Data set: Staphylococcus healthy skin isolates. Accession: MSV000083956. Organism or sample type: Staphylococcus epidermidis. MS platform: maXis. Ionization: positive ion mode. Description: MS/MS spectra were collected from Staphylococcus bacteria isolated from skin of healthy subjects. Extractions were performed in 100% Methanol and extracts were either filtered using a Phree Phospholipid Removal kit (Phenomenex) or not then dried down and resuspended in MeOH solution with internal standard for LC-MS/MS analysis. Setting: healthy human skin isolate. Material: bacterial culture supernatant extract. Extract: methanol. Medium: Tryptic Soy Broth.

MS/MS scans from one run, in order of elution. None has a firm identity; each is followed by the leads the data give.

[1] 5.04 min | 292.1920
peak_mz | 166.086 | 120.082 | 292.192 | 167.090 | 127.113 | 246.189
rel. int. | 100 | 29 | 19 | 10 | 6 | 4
Likely formula C17H25NO3 ([M+H]+, ion C17H26NO3+). Likely class: Carboxylic acids and derivatives. This scan alone may not settle the call.
Structure candidates for C17H25NO3 [M+H]+, most likely first: Phe-C8:0, CCCCCCCC(=O)NC(Cc1ccccc1)C(=O)O 0.17; something else 0.83
Fragment ions: m/z 120.082 C8H10N+ (loss of C9H16O3); m/z 127.113 C8H15O+ (loss of C9H11NO2); m/z 166.086 C9H12NO2+ (loss of C8H14O); m/z 292.192 C17H26NO3+ precursor

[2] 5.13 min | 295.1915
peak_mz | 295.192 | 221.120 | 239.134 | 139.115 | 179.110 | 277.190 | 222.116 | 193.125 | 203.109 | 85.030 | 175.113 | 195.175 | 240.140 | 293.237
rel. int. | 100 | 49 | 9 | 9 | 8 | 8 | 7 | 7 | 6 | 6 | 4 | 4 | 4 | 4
The ion is C17H27O4+. This scan alone may not settle the call.

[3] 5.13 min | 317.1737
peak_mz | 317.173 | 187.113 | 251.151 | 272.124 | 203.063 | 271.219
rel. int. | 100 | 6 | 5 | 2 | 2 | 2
The ion is C17H26NaO4+. This ion alone may not settle the call.

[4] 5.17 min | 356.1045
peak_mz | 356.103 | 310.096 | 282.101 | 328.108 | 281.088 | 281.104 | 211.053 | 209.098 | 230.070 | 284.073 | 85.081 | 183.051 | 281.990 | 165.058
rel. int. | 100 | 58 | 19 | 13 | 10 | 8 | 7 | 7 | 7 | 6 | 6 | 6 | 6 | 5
Likely formula C21H13N3O3 ([M+H]+, ion C21H14N3O3+). This scan alone may not settle the call.
Fragment ions: m/z 230.070 C15H8N3+ (loss of C6H6O3); m/z 281.104 C20H13N2+ (loss of CHNO3); m/z 282.101 C19H12N3+ (loss of C2H2O3); m/z 284.073 C19H10NO2+ (loss of C2H4N2O); m/z 310.096 C20H12N3O+ (loss of CH2O2); m/z 328.108 C20H14N3O2+ (loss of CO); m/z 356.103 C21H14N3O3+ precursor

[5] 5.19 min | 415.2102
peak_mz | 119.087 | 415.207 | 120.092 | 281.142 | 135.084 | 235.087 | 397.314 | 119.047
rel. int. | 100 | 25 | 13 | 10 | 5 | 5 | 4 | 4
Likely formula C24H30O6 ([M+H]+, ion C24H31O6+).
Fragment ions: m/z 119.047 C8H7O+; m/z 119.087 C9H11+; m/z 415.207 C24H31O6+ precursor

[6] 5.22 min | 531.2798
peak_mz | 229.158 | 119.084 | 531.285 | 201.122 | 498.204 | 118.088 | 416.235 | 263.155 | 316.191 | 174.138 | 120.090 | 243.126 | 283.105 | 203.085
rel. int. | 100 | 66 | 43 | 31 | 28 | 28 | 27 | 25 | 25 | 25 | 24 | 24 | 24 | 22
Fragments with one fitting formula: 118.088 C5H12NO2+.

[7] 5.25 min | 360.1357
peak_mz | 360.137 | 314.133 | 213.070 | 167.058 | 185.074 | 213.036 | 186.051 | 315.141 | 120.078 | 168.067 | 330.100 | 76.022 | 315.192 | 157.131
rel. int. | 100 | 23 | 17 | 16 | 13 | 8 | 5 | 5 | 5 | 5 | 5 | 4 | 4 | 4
The ion is C21H18N3O3+. This scan alone may not settle the call.

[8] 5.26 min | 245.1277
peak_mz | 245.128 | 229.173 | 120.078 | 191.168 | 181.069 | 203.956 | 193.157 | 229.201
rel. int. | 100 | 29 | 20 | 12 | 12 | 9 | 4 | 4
Tentative composition C14H17N2O2+. This scan alone may not settle the call.

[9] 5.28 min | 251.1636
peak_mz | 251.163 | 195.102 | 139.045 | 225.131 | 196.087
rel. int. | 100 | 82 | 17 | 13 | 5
Tentative composition C15H23O3+.
Fragment ions: m/z 195.102 C11H15O3+ (loss of C4H8); m/z 251.163 C15H23O3+ precursor

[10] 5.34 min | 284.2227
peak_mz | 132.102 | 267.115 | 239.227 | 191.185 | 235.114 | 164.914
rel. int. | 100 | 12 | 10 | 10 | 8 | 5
Tentative composition C16H30NO3+. This scan alone may not settle the call.
Fragment ions: m/z 132.102 C6H14NO2+ (loss of C10H16O)

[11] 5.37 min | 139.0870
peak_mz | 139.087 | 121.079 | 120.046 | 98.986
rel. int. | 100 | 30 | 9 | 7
The ion is C7H11N2O+. This scan alone may not settle the call.

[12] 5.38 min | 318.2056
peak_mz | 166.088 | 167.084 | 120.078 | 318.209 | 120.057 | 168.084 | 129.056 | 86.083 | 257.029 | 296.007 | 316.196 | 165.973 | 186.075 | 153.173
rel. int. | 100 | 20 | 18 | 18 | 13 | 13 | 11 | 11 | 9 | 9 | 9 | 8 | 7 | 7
Tentative composition C19H28NO3+.
Fragment ions: m/z 166.088 C9H12NO2+ (loss of C10H16O); m/z 167.084 C13H11+ (loss of C6H17NO3); m/z 318.209 C19H28NO3+ precursor

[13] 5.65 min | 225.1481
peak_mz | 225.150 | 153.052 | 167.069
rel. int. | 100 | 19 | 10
Tentative composition C13H21O3+. This scan alone may not settle the call.

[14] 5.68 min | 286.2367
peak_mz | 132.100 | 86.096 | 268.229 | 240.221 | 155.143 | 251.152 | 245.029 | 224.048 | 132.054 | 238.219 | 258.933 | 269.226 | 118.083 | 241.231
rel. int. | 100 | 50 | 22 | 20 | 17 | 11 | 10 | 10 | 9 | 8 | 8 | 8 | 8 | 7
Mass differences fit H2O to 268.229. Candidate ion formulas, none certain: C16H32NO3+, score 0.89. Top candidate: [M+H]+ of C16H31NO3. Under C16H32NO3+: fragments: 268.229 C16H30NO2+, 155.143 C10H19O+, 132.100 C6H14NO2+, 86.096 C5H12N+. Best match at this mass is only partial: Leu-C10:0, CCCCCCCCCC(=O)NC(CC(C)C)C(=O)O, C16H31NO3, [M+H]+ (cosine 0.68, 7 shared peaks).

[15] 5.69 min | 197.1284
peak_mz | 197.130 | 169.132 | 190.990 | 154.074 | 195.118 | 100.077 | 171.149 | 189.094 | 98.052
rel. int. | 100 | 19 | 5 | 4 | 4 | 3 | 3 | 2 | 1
Tentative composition C10H17N2O2+.
Fragment ions: m/z 100.077 C5H10NO+ (loss of C5H7NO); m/z 169.132 C9H17N2O+ (loss of CO); m/z 197.130 C10H17N2O2+ precursor

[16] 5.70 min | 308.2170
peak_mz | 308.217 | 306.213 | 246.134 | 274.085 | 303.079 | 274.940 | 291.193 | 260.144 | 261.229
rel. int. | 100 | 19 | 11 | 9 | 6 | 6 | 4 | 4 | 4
Tentative composition C16H31NNaO3+. This ion alone may not settle the call.

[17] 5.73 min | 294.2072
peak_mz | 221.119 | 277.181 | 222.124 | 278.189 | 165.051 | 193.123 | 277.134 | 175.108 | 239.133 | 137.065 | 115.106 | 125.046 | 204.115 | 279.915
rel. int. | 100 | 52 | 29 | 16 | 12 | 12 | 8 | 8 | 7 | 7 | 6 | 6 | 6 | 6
Tentative composition C17H28NO3+.
Fragment ions: m/z 193.123 C12H17O2+ (loss of C5H11NO); m/z 221.119 C13H17O3+ (loss of C4H11N); m/z 277.181 C17H25O3+ (loss of NH3)

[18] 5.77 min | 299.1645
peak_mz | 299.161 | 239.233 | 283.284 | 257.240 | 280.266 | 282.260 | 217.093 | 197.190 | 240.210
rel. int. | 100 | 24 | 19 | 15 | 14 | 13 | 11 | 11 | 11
Tentative composition C17H24NaO3+. This ion alone may not settle the call.

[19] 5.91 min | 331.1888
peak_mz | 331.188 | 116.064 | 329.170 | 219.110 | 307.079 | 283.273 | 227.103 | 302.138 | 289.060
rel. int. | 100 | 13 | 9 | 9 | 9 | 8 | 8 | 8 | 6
Tentative composition C18H28NaO4+. This ion alone may not settle the call.

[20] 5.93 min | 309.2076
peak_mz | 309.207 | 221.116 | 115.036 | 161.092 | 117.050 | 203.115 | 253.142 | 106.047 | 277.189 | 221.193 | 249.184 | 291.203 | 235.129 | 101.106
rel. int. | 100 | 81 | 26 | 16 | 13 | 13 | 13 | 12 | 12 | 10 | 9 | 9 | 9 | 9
Tentative composition C18H29O4+. This scan alone may not settle the call.

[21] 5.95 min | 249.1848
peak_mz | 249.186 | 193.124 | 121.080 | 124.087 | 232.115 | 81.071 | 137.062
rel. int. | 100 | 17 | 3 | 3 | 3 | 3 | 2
Tentatively 3',5'-Bis(tert-butyl)-4'-hydroxyacetophenone, CC(=O)c1cc(C(C)(C)C)c(O)c(C(C)(C)C)c1 (C16H24O2, [M+H]+).
Structure candidates for C16H24O2 [M+H]+, most likely first: 3',5'-Bis(tert-butyl)-4'-hydroxyacetophenone, CC(=O)c1cc(C(C)(C)C)c(O)c(C(C)(C)C)c1 0.64; something else 0.36
Fragment ions: m/z 81.071 C6H9+ (loss of C10H16O2); m/z 193.124 C12H17O2+ (loss of C4H8); m/z 249.186 C16H25O2+ precursor

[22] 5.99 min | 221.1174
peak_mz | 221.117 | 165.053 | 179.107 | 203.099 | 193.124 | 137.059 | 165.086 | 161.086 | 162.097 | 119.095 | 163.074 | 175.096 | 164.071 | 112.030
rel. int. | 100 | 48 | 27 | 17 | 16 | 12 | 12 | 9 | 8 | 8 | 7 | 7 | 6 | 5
Tentative composition C13H17O3+.
Fragment ions: m/z 137.059 C8H9O2+ (loss of C5H8O); m/z 163.074 C10H11O2+ (loss of C3H6O); m/z 165.053 C9H9O3+ (loss of C4H8); m/z 179.107 C11H15O2+ (loss of C2H2O); m/z 193.124 C12H17O2+ (loss of CO); m/z 221.117 C13H17O3+ precursor

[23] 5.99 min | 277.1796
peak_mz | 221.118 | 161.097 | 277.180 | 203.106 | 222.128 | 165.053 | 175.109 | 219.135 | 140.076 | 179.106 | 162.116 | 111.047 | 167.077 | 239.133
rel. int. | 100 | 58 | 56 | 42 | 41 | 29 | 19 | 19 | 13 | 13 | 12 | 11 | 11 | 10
Likely formula C17H24O3 ([M+H]+, ion C17H25O3+).
Fragment ions: m/z 161.097 C11H13O+ (loss of C6H12O2); m/z 165.053 C9H9O3+ (loss of C8H16); m/z 175.109 C12H15O+ (loss of C5H10O2); m/z 179.106 C11H15O2+ (loss of C6H10O); m/z 203.106 C13H15O2+ (loss of C4H10O); m/z 219.135 C14H19O2+ (loss of C3H6O); m/z 221.118 C13H17O3+ (loss of C4H8); m/z 277.180 C17H25O3+ precursor

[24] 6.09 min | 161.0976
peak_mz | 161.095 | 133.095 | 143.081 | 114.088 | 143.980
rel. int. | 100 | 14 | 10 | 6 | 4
The ion is C11H13O+. Possibly formed in the source.

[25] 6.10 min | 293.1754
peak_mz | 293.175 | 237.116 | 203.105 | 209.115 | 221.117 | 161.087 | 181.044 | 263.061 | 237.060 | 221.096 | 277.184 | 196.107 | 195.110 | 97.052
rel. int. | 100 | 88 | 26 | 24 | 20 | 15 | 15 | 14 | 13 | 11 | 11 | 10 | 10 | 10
Tentative composition C17H25O4+. This scan alone may not settle the call. Some main peaks are unassigned, so the spectrum may be mixed.

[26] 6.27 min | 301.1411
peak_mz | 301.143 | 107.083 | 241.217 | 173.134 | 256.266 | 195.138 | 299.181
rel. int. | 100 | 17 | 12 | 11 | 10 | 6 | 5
Tentative composition C16H22NaO4+. This scan alone may not settle the call.

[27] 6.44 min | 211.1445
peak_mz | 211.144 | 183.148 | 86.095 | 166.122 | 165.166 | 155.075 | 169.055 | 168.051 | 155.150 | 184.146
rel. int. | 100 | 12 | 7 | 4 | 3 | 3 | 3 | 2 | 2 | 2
Likely formula C11H18N2O2 ([M+H]+, ion C11H19N2O2+).
Structure candidates for C11H18N2O2 [M+H]+, most likely first: Cyclo(proline-leucine), CC(C)CC1NC(=O)C2CCCN2C1=O 0.34; something else 0.66
Fragment ions: m/z 86.095 C5H12N+ (loss of C6H7NO2); m/z 166.122 C10H16NO+ (loss of CH3NO); m/z 183.148 C10H19N2O+ (loss of CO); m/z 211.144 C11H19N2O2+ precursor

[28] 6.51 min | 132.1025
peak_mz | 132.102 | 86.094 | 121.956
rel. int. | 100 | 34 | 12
The ion is C6H14NO2+. This scan alone may not settle the call.

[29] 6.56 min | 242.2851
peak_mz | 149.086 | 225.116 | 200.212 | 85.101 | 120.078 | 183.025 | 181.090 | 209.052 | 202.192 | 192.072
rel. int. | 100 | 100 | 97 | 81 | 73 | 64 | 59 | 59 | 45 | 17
Tentative composition C16H36N+. This scan alone may not settle the call. Some main peaks are unassigned, so the spectrum may be mixed.
